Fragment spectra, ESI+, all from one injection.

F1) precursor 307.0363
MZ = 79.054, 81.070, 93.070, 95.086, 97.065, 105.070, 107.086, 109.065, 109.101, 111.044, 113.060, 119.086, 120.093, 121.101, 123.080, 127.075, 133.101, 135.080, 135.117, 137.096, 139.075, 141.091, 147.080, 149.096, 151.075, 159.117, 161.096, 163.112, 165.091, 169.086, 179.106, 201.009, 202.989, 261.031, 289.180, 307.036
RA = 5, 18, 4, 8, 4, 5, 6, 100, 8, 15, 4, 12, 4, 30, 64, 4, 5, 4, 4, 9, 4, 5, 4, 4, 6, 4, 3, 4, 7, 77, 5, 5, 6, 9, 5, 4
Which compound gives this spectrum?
Small ions: 111.044 C6H7O2+, 109.065 C7H9O+, 105.070 C8H9+, 95.086 C7H11+, 81.070 C6H9+. Eluted at 8.4 min.

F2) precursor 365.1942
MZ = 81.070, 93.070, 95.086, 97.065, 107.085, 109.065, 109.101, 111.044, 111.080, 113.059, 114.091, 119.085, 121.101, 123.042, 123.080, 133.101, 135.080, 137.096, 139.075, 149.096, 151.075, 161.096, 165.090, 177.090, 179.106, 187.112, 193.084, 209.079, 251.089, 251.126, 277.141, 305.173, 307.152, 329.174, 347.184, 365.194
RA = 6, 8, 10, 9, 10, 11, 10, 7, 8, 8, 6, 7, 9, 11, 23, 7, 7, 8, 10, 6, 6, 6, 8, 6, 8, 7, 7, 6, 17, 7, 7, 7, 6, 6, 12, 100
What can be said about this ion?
Best ion formula, uncertain: C20H29O6+. This scan alone may not settle the call. Eluted at 8.0 min.
Peak assignments: 81.070 C6H9+; 93.070 C7H9+; 95.086 C7H11+; 97.065 C6H9O+; 107.085 C8H11+; 109.065 C7H9O+; 109.101 C8H13+; 111.044 C6H7O2+; 111.080 C7H11O+; 113.059 C6H9O2+; 119.085 C9H11+; 133.101 C10H13+; 135.080 C9H11O+; 139.075 C8H11O2+; 149.096 C10H13O+; 151.075 C9H11O2+; 161.096 C11H13O+; 165.090 C10H13O2+; 177.090 C11H13O2+ loss of C9H16O4; 179.106 C11H15O2+ loss of C9H14O4; 187.112 C13H15O+ loss of C7H14O5; 329.174 C20H25O4+ loss of 2 H2O; 365.194 precursor

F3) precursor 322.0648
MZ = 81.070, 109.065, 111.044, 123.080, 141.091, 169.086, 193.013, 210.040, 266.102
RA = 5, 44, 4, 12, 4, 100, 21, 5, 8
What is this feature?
Small ions: 109.065 C7H9O+, 81.070 C6H9+. Eluted at 8.0 min.

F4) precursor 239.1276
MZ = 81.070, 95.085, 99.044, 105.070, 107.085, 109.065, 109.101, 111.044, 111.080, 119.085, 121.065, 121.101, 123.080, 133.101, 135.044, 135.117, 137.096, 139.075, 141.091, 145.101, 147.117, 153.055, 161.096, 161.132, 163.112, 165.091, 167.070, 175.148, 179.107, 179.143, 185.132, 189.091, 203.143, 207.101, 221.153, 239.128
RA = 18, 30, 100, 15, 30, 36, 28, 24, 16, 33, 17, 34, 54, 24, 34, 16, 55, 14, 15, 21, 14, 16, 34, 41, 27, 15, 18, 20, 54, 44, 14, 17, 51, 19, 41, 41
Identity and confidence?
Best ion formula, uncertain: C13H19O4+. Eluted at 8.3 min.
Peak assignments: 81.070 C6H9+ loss of C7H10O4; 95.085 C7H11+ loss of C6H8O4; 99.044 C5H7O2+ loss of C8H12O2; 105.070 C8H9+ loss of C5H10O4; 107.085 C8H11+ loss of C5H8O4; 109.065 C7H9O+ loss of C6H10O3; 109.101 C8H13+ loss of C5H6O4; 111.044 C6H7O2+ loss of C7H12O2; 111.080 C7H11O+ loss of C6H8O3; 119.085 C9H11+ loss of C4H8O4; 121.065 C8H9O+ loss of C5H10O3; 133.101 C10H13+ loss of C3H6O4; 135.044 C8H7O2+ loss of C5H12O2; 135.117 C10H15+ loss of C3H4O4; 139.075 C8H11O2+ loss of C5H8O2; 141.091 C8H13O2+ loss of C5H6O2; 145.101 C11H13+ loss of C2H6O4; 147.117 C11H15+ loss of C2H4O4; 153.055 C8H9O3+ loss of C5H10O; 161.096 C11H13O+ loss of C2H6O3; 161.132 C12H17+ loss of CH2O4; 163.112 C11H15O+ loss of C2H4O3; 165.091 C10H13O2+ loss of C3H6O2; 167.070 C9H11O3+ loss of C4H8O; 179.107 C11H15O2+ loss of C2H4O2; 189.091 C12H13O2+ loss of CH6O2; 207.101 C12H15O3+ loss of CH4O; 239.128 precursor

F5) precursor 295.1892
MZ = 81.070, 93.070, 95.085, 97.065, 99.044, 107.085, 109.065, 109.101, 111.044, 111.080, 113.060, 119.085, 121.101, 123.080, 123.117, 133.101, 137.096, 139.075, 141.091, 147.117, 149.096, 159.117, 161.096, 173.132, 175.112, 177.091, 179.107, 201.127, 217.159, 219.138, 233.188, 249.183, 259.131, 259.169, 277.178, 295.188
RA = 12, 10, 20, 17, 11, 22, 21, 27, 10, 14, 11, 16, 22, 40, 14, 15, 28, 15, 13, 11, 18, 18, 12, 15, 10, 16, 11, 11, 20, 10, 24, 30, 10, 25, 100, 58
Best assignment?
Precursor loses H2O to 277.178, 2 H2O to 259.169, CH2O2 to 249.183. Small ions: 173.132 C13H17+, 159.117 C12H15+, 149.096 C10H13O+, 147.117 C11H15+, 141.091 C8H13O2+, 139.075 C8H11O2+, 133.101 C10H13+, 123.117 C9H15+, 119.085 C9H11+, 113.060 C6H9O2+, 111.080 C7H11O+, 111.044 C6H7O2+, 109.101 C8H13+, 109.065 C7H9O+, 107.085 C8H11+, 99.044 C5H7O2+, 97.065 C6H9O+, 95.085 C7H11+, 93.070 C7H9+, 81.070 C6H9+. Eluted at 8.3 min.

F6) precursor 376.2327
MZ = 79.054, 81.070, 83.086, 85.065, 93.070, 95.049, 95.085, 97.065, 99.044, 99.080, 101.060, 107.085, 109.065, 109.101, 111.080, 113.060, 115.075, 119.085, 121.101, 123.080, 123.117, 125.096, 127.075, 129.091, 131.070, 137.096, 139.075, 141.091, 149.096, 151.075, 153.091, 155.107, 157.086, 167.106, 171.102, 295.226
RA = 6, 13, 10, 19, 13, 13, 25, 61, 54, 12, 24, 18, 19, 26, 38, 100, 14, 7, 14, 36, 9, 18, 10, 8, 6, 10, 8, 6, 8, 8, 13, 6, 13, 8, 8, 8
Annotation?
Likely formula C18H30O7 ([M+NH4]+, ion C18H34NO7+). Eluted at 8.2 min.
Peak assignments: 79.054 C6H7+; 81.070 C6H9+; 83.086 C6H11+; 85.065 C5H9O+; 93.070 C7H9+; 95.049 C6H7O+; 95.085 C7H11+; 97.065 C6H9O+; 99.044 C5H7O2+; 99.080 C6H11O+; 101.060 C5H9O2+; 107.085 C8H11+; 109.065 C7H9O+; 109.101 C8H13+; 111.080 C7H11O+; 113.060 C6H9O2+; 115.075 C6H11O2+; 119.085 C9H11+; 123.117 C9H15+; 125.096 C8H13O+; 127.075 C7H11O2+; 129.091 C7H13O2+; 131.070 C6H11O3+; 139.075 C8H11O2+; 141.091 C8H13O2+; 149.096 C10H13O+; 151.075 C9H11O2+; 153.091 C9H13O2+; 155.107 C9H15O2+; 157.086 C8H13O3+; 167.106 C10H15O2+; 171.102 C9H15O3+

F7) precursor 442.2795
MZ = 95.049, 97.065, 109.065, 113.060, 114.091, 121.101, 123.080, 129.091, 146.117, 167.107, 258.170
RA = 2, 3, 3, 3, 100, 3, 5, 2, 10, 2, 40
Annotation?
Best ion formula, uncertain: C23H40NO7+. Eluted at 8.2 min.
Peak assignments: 114.091 C6H12NO+; 146.117 C7H16NO2+; 258.170 C13H24NO4+ loss of C10H16O3

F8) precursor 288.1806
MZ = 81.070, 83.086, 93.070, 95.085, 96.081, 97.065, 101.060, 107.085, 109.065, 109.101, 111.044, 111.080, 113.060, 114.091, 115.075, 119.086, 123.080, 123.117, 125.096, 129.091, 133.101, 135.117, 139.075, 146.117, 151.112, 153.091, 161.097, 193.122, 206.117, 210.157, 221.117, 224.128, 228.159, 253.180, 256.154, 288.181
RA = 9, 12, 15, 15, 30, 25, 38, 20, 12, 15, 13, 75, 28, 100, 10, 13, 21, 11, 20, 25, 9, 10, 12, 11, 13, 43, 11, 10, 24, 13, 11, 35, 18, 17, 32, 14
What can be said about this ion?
Likely formula C14H25NO5 ([M+H]+, ion C14H26NO5+). Eluted at 8.4 min.
Peak assignments: 81.070 C6H9+; 83.086 C6H11+; 93.070 C7H9+ loss of C7H17NO5; 95.085 C7H11+ loss of C7H15NO5; 96.081 C6H10N+ loss of C8H16O5; 97.065 C6H9O+ loss of C8H17NO4; 101.060 C5H9O2+ loss of C9H17NO3; 107.085 C8H11+ loss of C6H15NO5; 109.065 C7H9O+ loss of C7H17NO4; 109.101 C8H13+ loss of C6H13NO5; 111.044 C6H7O2+ loss of C8H19NO3; 111.080 C7H11O+ loss of C7H15NO4; 113.060 C6H9O2+ loss of C8H17NO3; 114.091 C6H12NO+ loss of C8H14O4; 115.075 C6H11O2+ loss of C8H15NO3; 119.086 C9H11+ loss of C5H15NO5; 123.117 C9H15+ loss of C5H11NO5; 125.096 C8H13O+ loss of C6H13NO4; 129.091 C7H13O2+ loss of C7H13NO3; 133.101 C10H13+ loss of C4H13NO5; 135.117 C10H15+ loss of C4H11NO5; 139.075 C8H11O2+ loss of C6H15NO3; 146.117 C7H16NO2+ loss of C7H10O3; 151.112 C10H15O+ loss of C4H11NO4; 153.091 C9H13O2+ loss of C5H13NO3; 161.097 C11H13O+ loss of C3H13NO4; 193.122 C12H17O2+ loss of C2H9NO3; 206.117 C12H16NO2+ loss of C2H10O3; 221.117 C13H17O3+ loss of CH9NO2; 224.128 C12H18NO3+ loss of C2H8O2; 228.159 C12H22NO3+ loss of C2H4O2; 256.154 C13H22NO4+ loss of CH4O; 288.181 precursor

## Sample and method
Source given for the study: environmental samples
Mass spectrometer: Q Exactive
Run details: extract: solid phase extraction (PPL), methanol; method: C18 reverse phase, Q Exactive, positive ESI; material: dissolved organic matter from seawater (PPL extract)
Study: Lab ETNP 2017 and 2018
Tags: DOM, marine metabolomes
Accession: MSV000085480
